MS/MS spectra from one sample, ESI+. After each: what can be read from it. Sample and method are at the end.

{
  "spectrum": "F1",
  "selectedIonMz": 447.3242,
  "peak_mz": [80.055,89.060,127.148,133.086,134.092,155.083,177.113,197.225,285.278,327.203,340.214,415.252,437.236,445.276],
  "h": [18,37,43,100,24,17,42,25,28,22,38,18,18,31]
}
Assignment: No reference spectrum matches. No confident formula. Low-mass fragments fit 127.148 C9H19+, 89.060 C4H9O2+. Elutes at 7.2 min.

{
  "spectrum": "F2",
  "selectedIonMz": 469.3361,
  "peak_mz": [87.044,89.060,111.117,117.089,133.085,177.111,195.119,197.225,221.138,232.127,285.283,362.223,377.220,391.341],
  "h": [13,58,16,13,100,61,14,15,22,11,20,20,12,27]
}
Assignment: Tentative composition C23H49O9+. Confidence 0.64. Elutes at 7.1 min.
Peaks:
87.044 C4H7O2+
89.060 C4H9O2+
111.117 C8H15+
133.085 C6H13O3+
177.111 C8H17O4+
195.119 C15H15+
197.225 C14H29+
221.138 C10H21O5+
391.341 C22H47O5+ (CH2O4 lost)
Structure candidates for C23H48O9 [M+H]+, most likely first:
CCCCCCCOCCOCCOCCOCCOCCOCCOCCOCCO (0.18)
CCC(C)CCCOCCOCCOCCOCCOCCOCCOCCOCCO (0.04)
other (0.78)

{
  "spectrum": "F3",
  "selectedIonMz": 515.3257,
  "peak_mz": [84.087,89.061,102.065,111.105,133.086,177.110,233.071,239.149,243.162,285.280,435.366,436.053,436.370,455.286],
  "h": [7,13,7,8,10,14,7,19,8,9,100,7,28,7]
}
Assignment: Tentative composition C24H51O9S+. This scan alone may not settle the call. Confidence 0.73. Elutes at 7.1 min.
Peaks:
89.061 C4H9O2+
133.086 C6H13O3+
285.280 C18H37O2+
435.366 C24H51O6+ (SO3 lost)
Structure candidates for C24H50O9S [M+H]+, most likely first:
CCCCCCCCCCCCCCOCCOCCOCCOCCOCCOS(=O)(=O)O (0.27)
other (0.73)

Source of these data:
Sample origin: Homo sapiens
Mass spectrometer: maXis
Run details: time: Week 9; clinical group: healthy; material: skin swab, armpit; method: reverse phase C18, positive ESI, Maxis Impact II
Dataset: Lululemon clothes study
Keywords: clothes, beauty
